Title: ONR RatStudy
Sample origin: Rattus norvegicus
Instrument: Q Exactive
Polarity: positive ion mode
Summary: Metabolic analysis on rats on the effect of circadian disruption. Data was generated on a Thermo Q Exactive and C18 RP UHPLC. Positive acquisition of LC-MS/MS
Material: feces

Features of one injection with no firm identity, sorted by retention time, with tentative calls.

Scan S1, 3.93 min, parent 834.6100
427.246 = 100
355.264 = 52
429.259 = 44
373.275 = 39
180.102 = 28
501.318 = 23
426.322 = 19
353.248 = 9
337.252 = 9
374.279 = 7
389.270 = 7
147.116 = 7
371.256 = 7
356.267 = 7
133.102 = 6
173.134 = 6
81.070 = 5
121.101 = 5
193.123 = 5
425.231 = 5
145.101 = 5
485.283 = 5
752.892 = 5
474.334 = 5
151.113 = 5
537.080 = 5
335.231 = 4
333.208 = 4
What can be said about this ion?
Tentative composition C48H84NO10+. Estimated probability 0.53.
Peak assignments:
501.318 = C30H45O6+
429.259 = C33H33+
427.246 = C26H35O5+
426.322 = C24H44NO5+
425.231 = C26H33O5+
389.270 = C24H37O4+
373.275 = C24H37O3+
371.256 = C24H35O3+
355.264 = C24H35O2+
353.248 = C24H33O2+
337.252 = C24H33O+
333.208 = C20H29O4+
193.123 = C12H17O2+
180.102 = C10H14NO2+
173.134 = C13H17+
151.113 = C10H15O+
147.116 = C11H15+
145.101 = C11H13+
133.102 = C10H13+
81.070 = C6H9+

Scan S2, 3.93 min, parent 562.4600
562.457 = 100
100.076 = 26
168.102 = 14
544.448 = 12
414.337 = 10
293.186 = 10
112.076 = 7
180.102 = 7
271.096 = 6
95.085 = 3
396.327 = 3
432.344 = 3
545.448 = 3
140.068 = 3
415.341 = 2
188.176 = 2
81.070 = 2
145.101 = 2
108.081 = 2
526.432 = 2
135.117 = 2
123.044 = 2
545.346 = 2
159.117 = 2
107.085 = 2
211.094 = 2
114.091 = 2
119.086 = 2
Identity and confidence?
Likely N-acetyl-spermidine-CDCA, CC(=O)NCCCCNCCCNC(=O)CCC(C)C1CCC2C3C(O)CC4CC(O)CCC4(C)C3CCC12C or a close isomer (C33H59N3O4, [M+H]+). Class: Steroids and steroid derivatives. Estimated probability 0.84.
Possible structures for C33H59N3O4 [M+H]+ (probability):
CC(=O)NCCCCNCCCNC(=O)CCC(C)C1CCC2C3CCC4CC(O)CCC4(C)C3CC(O)C12C 10%
CC(=O)NCCCCNCCCNC(=O)CCC(C)C1CCC2C3CC(O)C4CC(O)CCC4(C)C3CCC12C 9%
N-acetyl-spermidine-CDCA, CC(=O)NCCCCNCCCNC(=O)CCC(C)C1CCC2C3C(O)CC4CC(O)CCC4(C)C3CCC12C 5%
something else 76%
Peak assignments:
562.457 = C33H60N3O4+ precursor
544.448 = C33H58N3O3+
414.337 = C27H44NO2+
293.186 = C16H25N2O3+
271.096 = C16H15O4+
188.176 = C9H22N3O+
180.102 = C10H14NO2+
168.102 = C9H14NO2+
159.117 = C12H15+
145.101 = C11H13+
135.117 = C10H15+
123.044 = C7H7O2+
119.086 = C9H11+
114.091 = C6H12NO+
112.076 = C6H10NO+
108.081 = C7H10N+
107.085 = C8H11+
100.076 = C5H10NO+
95.085 = C7H11+
81.070 = C6H9+

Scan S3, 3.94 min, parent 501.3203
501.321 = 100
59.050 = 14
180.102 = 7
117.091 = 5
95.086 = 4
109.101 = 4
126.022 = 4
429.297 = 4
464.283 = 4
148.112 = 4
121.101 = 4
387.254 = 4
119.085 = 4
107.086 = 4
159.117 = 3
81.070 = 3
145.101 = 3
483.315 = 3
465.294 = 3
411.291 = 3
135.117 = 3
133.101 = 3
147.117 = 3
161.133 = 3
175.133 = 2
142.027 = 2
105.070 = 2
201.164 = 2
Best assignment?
Tentative composition C30H45O6+. A better scan would help confirm this. Estimated probability 0.78.
Peak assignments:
501.321 = C30H45O6+ precursor
429.297 = C27H41O4+
411.291 = C27H39O3+
387.254 = C24H35O4+
201.164 = C15H21+
175.133 = C9H19O3+
161.133 = C12H17+
159.117 = C12H15+
147.117 = C11H15+
145.101 = C11H13+
142.027 = C6H6O4+•
135.117 = C10H15+
133.101 = C10H13+
119.085 = C9H11+
117.091 = C6H13O2+
109.101 = C8H13+
107.086 = C8H11+
105.070 = C8H9+
95.086 = C7H11+
81.070 = C6H9+
59.050 = C3H7O+

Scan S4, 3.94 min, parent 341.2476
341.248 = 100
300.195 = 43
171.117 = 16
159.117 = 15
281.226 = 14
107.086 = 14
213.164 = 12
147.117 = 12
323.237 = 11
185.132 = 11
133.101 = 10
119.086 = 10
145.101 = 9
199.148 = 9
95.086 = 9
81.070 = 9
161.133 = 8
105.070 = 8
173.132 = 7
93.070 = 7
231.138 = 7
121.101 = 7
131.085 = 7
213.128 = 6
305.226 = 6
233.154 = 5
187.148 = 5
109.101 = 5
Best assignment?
Ion formula C23H33O2+; adduct and structure open. Class: Steroids and steroid derivatives. Estimated probability 1.00.
Peak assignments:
341.248 = C23H33O2+ precursor
323.237 = C23H31O+
305.226 = C23H29+
281.226 = C21H29+
233.154 = C15H21O2+
231.138 = C15H19O2+
213.164 = C16H21+
213.128 = C15H17O+
199.148 = C15H19+
187.148 = C14H19+
185.132 = C14H17+
173.132 = C13H17+
171.117 = C13H15+
161.133 = C12H17+
159.117 = C12H15+
147.117 = C11H15+
145.101 = C11H13+
133.101 = C10H13+
131.085 = C10H11+
119.086 = C9H11+
109.101 = C8H13+
107.086 = C8H11+
105.070 = C8H9+
95.086 = C7H11+
93.070 = C7H9+
81.070 = C6H9+

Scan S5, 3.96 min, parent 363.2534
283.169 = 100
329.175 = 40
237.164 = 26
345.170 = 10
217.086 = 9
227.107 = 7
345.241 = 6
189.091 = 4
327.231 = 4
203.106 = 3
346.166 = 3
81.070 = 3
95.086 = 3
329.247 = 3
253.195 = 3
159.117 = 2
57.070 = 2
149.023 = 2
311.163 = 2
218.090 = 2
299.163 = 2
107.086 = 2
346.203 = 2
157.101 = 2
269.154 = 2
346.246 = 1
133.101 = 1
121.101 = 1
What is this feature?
Ion C22H35O4+, likely [M+H]+ of C22H34O4; structure open. Estimated probability 0.83.
Peak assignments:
345.241 = C22H33O3+
283.169 = C19H23O2+

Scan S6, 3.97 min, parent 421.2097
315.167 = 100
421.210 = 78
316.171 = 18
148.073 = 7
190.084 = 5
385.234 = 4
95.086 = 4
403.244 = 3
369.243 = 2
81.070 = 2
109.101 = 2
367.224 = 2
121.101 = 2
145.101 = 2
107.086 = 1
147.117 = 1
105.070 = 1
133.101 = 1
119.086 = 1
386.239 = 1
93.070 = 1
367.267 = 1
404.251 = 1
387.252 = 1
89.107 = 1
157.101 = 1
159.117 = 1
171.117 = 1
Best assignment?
Ion C23H30N2NaO4+, likely [M+Na]+ of C23H30N2O4; structure open. Estimated probability 0.74.
Peak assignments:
421.210 = C23H30N2NaO4+ precursor
315.167 = C16H24N2NaO3+
190.084 = C9H13NNaO2+
148.073 = C7H11NNaO+

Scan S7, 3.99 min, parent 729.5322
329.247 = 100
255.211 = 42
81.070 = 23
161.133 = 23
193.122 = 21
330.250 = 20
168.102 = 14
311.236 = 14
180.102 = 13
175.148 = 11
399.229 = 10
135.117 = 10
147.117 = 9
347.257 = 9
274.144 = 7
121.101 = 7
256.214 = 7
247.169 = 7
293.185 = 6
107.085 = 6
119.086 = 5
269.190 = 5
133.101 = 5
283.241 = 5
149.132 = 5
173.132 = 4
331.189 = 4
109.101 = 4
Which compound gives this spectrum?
Tentative composition C44H73O8+. Class: Steroids and steroid derivatives. Estimated probability 0.78.
Possible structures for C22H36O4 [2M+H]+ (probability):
Bis-nor-chenodeoxycholic-acid, CC(C(=O)O)C1CCC2C3C(O)CC4CC(O)CCC4(C)C3CCC12C 5%
Dinorhyodeoxycholic acid, CC(C(=O)O)C1CCC2C3CC(O)C4CC(O)CCC4(C)C3CCC12C 5%
something else 90%
Peak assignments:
347.257 = C22H35O3+
331.189 = C20H27O4+
329.247 = C22H33O2+
311.236 = C22H31O+
283.241 = C21H31+
269.190 = C19H25O+
255.211 = C19H27+
247.169 = C16H23O2+
193.122 = C12H17O2+
175.148 = C13H19+
173.132 = C13H17+
161.133 = C12H17+
149.132 = C11H17+
147.117 = C11H15+
135.117 = C10H15+
133.101 = C10H13+
119.086 = C9H11+
107.085 = C8H11+
81.070 = C6H9+

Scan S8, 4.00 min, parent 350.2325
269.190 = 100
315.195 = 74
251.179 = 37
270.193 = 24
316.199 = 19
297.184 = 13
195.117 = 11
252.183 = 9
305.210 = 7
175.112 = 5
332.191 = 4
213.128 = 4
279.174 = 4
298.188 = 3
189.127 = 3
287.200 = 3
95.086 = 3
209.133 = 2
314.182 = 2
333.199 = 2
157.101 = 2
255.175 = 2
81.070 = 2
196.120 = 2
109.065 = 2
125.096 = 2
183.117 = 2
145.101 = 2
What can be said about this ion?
Tentatively CC(C)(O)c1ccc2c(c1)C(O)CC1C(C)(C(=O)O)CCCC21C or a related isomer (C20H28O4, [M+NH4]+). Estimated probability 0.65.
Possible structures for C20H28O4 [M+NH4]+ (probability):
CC(C)(O)c1ccc2c(c1)C(O)CC1C(C)(C(=O)O)CCCC21C 28%
CC(CO)c1ccc2c(c1)C(O)CC1C(C)(C(=O)O)CCCC21C 12%
1beta,7beta-Dihydroxydehydroabietic acid, CC(C)c1ccc2c(c1)C(O)CC1C(C)(C(=O)O)CCC(O)C21C 5%
CC(C)(O)c1ccc2c(c1)CCC1C(C)(C(=O)O)CCC(O)C21C 3%
CC(O)(CO)c1ccc2c(c1)CCC1C(C)(C(=O)O)CCCC21C 3%
something else 49%
Peak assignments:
315.195 = C20H27O3+
305.210 = C19H29O3+
297.184 = C20H25O2+
269.190 = C19H25O+
251.179 = C19H23+
175.112 = C12H15O+

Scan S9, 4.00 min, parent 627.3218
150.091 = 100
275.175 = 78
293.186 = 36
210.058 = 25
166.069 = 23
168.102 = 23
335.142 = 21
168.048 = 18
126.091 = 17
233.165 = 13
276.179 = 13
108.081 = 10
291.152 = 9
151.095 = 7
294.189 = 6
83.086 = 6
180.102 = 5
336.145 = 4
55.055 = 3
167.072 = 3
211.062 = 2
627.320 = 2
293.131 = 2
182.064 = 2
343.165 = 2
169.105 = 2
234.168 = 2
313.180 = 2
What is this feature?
Tentative composition C33H47N4O6S+. Estimated probability 0.81.
Peak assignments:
627.320 = C33H47N4O6S+ precursor
293.186 = C16H25N2O3+
291.152 = C16H23N2OS+
275.175 = C16H23N2O2+
233.165 = C14H21N2O+
210.058 = C10H12NO2S+
180.102 = C10H14NO2+
168.102 = C9H14NO2+
168.048 = C8H10NOS+
166.069 = C9H12NS+
150.091 = C9H12NO+
126.091 = C7H12NO+
108.081 = C7H10N+
83.086 = C6H11+

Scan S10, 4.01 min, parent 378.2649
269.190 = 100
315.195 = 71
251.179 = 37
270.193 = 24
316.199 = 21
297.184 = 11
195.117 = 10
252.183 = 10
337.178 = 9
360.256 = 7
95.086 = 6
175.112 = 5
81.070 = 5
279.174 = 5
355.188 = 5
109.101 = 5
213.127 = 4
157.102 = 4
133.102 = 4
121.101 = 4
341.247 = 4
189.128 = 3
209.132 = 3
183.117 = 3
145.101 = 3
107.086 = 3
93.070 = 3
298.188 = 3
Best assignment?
Ion C22H36NO4+, likely [M+NH4]+ of C22H32O4; structure open. Class: Prenol lipids. Estimated probability 0.86.
Peak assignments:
360.256 = C22H34NO3+
315.195 = C20H27O3+
297.184 = C20H25O2+
279.174 = C20H23O+
269.190 = C19H25O+
251.179 = C19H23+
195.117 = C15H15+
175.112 = C12H15O+
157.102 = C12H13+
133.102 = C10H13+
109.101 = C8H13+
95.086 = C7H11+
81.070 = C6H9+

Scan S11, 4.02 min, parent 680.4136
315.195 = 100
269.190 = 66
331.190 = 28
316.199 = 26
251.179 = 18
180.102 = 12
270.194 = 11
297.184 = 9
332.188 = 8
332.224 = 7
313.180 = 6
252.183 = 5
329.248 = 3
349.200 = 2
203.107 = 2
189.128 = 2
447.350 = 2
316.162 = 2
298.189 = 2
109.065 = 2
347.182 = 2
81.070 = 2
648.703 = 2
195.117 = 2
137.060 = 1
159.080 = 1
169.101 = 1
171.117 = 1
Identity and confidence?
Tentative composition C40H58NO8+. Estimated probability 0.56.
Peak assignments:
332.224 = C20H30NO3+
332.188 = C19H26NO4+
331.190 = C20H27O4+
315.195 = C20H27O3+
313.180 = C20H25O3+
297.184 = C20H25O2+
269.190 = C19H25O+
251.179 = C19H23+
180.102 = C10H14NO2+

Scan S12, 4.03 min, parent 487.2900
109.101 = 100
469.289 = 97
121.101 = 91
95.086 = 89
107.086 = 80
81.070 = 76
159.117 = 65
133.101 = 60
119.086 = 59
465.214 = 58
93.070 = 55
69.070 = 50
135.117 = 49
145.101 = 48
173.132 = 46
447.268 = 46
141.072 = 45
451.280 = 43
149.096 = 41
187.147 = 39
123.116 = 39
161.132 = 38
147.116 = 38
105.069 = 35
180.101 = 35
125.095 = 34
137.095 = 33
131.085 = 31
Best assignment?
Fragments with one fitting formula: 159.117 C12H15+, 145.101 C11H13+, 135.117 C10H15+, 133.101 C10H13+, 119.086 C9H11+, 109.101 C8H13+, 107.086 C8H11+, 95.086 C7H11+, 93.070 C7H9+, 81.070 C6H9+, 69.070 C5H9+. No confident formula. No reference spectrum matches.

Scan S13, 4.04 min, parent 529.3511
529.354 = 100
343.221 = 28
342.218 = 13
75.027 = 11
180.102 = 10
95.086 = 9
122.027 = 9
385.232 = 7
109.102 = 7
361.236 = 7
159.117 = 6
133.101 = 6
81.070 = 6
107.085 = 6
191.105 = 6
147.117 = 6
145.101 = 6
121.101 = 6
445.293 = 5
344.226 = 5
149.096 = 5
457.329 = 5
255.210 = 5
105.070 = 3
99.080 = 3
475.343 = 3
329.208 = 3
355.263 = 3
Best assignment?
Ion C30H50NaO6+, likely [M+Na]+ of C30H50O6; structure open. Estimated probability 0.82.
Peak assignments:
529.354 = C30H50NaO6+ precursor
342.218 = C20H31NaO3+•
329.208 = C19H30NaO3+
191.105 = C10H16NaO2+
159.117 = C12H15+
149.096 = C10H13O+
147.117 = C11H15+
145.101 = C11H13+
133.101 = C10H13+
109.102 = C8H13+
107.085 = C8H11+
105.070 = C8H9+
99.080 = C6H11O+
95.086 = C7H11+
81.070 = C6H9+

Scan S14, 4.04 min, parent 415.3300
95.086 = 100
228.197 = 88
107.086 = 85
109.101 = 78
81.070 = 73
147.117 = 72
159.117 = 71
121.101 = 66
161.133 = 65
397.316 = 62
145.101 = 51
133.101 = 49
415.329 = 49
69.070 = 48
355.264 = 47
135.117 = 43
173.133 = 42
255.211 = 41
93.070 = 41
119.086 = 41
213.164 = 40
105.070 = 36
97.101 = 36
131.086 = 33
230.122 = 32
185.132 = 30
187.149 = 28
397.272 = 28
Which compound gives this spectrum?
Ranked ion formulas (unconfirmed): C26H43N2O2+ (score 0.75, explains 95%). The first would be C26H42N2O2 as [M+H]+. If C26H43N2O2+: assigned ions: 355.264 C24H35O2+, 255.211 C19H27+, 228.197 C13H26NO2+, 213.164 C16H21+, 187.149 C14H19+, 185.132 C14H17+, 173.133 C13H17+, 161.133 C12H17+, 159.117 C12H15+, 147.117 C11H15+, 145.101 C11H13+, 135.117 C10H15+, 133.101 C10H13+, 131.086 C10H11+, 119.086 C9H11+, 109.101 C8H13+, 107.086 C8H11+, 105.070 C8H9+, 97.101 C7H13+, 95.086 C7H11+, 93.070 C7H9+, 81.070 C6H9+, 69.070 C5H9+. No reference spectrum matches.

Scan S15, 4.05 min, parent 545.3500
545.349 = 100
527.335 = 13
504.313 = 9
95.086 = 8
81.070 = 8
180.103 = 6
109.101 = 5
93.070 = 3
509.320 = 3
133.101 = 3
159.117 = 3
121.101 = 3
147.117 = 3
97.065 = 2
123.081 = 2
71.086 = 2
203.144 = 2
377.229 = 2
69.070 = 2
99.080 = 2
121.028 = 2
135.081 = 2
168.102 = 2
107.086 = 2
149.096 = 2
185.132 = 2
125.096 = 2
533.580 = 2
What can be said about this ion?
Tentative composition C32H49O7+. A better scan would help confirm this. Estimated probability 0.77.
Peak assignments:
545.349 = C32H49O7+ precursor
527.335 = C32H47O6+
203.144 = C14H19O+
185.132 = C14H17+
159.117 = C12H15+
149.096 = C10H13O+
147.117 = C11H15+
135.081 = C9H11O+
133.101 = C10H13+
125.096 = C8H13O+
123.081 = C8H11O+
121.028 = C7H5O2+
109.101 = C8H13+
107.086 = C8H11+
99.080 = C6H11O+
97.065 = C6H9O+
95.086 = C7H11+
93.070 = C7H9+
81.070 = C6H9+
71.086 = C5H11+
69.070 = C5H9+
